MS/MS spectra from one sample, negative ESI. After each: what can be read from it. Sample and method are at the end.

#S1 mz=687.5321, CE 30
strong (>30%): 127.051 [C5H7N2O2-] 281.249 [C18H33O2-] 687.532 [C41H71N2O6- precursor]
medium (5-30%): 145.062 [C5H9N2O3-] 227.201 [C14H27O2-] 279.233 [C18H31O2-] 405.276 [C23H37N2O4-] 669.521 [C41H69N2O5-]
weak (<5%): 109.040 [C5H5N2O-] 112.985 128.035 [C5H6NO3-] 165.072 170.024 228.204 255.233 [C16H31O2-] 280.236 295.228 [C18H31O3-] 317.259 [C20H33N2O-] 339.870 343.274 [C22H35N2O-] 350.710 361.287 [C22H37N2O2-] 363.305 [C27H39-] 379.296 [C22H39N2O3-] 387.266 [C23H35N2O3-] 407.295 423.288 [C23H39N2O5-] 598.086
Interpretation: Best ion formula, uncertain: C41H71N2O6-. RT 603 s.

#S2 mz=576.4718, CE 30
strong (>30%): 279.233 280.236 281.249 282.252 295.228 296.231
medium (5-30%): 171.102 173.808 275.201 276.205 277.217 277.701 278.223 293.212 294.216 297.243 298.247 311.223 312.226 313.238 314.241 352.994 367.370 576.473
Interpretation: C36H63O5-; most likely C36H64O5 as [M-H]-. No structure assigned. The selected precursor is its M+1 isotope peak. RT 603 s.

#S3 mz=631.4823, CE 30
strong (>30%): 140.012 [C2H7NO4P-] 631.482 [C34H68N2O6P- precursor]
medium (5-30%): 78.959 [O3P-]
weak (<5%): 130.950 140.825 146.100 311.221
Interpretation: C34H68N2O6P-; most likely C34H69N2O6P as [M-H]-. No structure assigned. Class: Organic phosphoric acids and derivatives. RT 603 s.

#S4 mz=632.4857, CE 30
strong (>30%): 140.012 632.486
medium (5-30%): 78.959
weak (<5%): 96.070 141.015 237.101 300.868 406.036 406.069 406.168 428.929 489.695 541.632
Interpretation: Likely the lipid PE-Cer 32:1;O2 (C34H69N2O6P, [M-H]-). The selected precursor is its M+1 isotope peak. RT 603 s.

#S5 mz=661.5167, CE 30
strong (>30%): 127.051 [C5H7N2O2-] 145.062 [C5H9N2O3-] 255.233 [C16H31O2-] 661.517 [C39H69N2O6- precursor]
medium (5-30%): 78.959 109.041 [C5H5N2O-] 140.012 [C6H4O4-•] 225.186 [C14H25O2-] 379.297 [C22H39N2O3-] 405.276 [C23H37N2O4-]
weak (<5%): 78.998 87.109 149.046 [C5H9O5-] 281.250 [C18H33O2-] 289.167 406.020 542.741
Interpretation: Best ion formula, uncertain: C39H69N2O6-. RT 603 s.

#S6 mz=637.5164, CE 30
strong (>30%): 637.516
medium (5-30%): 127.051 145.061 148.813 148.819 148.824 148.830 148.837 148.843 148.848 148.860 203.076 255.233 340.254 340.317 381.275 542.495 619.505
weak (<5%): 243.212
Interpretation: Composition C37H69N2O6-; not identified further. A better scan would help confirm this. RT 603 s.

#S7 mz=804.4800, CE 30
strong (>30%): 277.217 [C18H29O2-] 279.233 [C18H31O2-]
medium (5-30%): 476.279 736.494
weak (<5%): 140.011 281.249
Interpretation: Likely the lipid PE 36:5 (C41H72NO8P, [M-H+HCOONa]-). This ion alone may not settle the call. RT 604 s.

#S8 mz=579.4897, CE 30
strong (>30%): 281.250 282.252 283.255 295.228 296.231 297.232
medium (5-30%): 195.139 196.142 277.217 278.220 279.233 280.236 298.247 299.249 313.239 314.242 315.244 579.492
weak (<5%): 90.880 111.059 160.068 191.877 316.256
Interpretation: Best ion formula, uncertain: C36H65O5-. The selected precursor is its M+2 isotope peak. RT 604 s.

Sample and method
Organism or sample type: Helicoverpa armigera
Instrument: Thermo Fusion Tribrid Orbitrap
Preparation in this study: Lipids extracted from whole larvae with MTBE/methanol/water (Matyash); reversed-phase UPLC, Orbitrap Fusion Tribrid, ESI positive and negative modes, MS1 120,000 resolution, data-dependent MS/MS.
This injection: material: whole larvae; method: negative mode; medium: artificial diet; treatment: artificial diet (control); time: early response (0.5-6 h)
Project: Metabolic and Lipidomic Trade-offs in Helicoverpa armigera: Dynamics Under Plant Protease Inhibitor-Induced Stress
